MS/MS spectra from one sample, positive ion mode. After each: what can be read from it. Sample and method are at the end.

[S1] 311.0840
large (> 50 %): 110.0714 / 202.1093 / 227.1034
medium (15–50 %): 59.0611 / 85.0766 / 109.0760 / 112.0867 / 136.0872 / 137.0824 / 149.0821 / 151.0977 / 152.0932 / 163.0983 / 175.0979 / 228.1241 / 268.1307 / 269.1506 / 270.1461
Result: Low-mass fragments fit 109.0760 C6H9N2+, 85.0766 C4H9N2+, 59.0611 C2H7N2+. No confident formula. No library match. Retention time: 12.0 min.

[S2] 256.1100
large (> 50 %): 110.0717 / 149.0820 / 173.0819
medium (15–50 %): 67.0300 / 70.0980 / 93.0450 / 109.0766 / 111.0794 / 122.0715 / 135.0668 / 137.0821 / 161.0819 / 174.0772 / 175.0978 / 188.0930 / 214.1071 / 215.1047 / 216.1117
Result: Likely inorganic or metal-containing ion. This scan alone may not settle the call. Retention time: 12.0 min.

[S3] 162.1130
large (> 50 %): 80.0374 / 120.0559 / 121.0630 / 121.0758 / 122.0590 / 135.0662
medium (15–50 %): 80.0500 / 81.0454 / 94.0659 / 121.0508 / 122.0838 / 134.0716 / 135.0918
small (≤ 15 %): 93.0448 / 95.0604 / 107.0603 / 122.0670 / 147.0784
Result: Composition C7H16NO3+; not identified further. This scan alone may not settle the call. Retention time: 12.0 min.

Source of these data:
Source given for the study: chemicals
Instrument: Q Exactive Plus
Dose: 0.01 uM
Material: cyclobenzaprine
Setting: Metal surface
Time: 45 min
Project: Swabbing Project Massive Documents data
MassIVE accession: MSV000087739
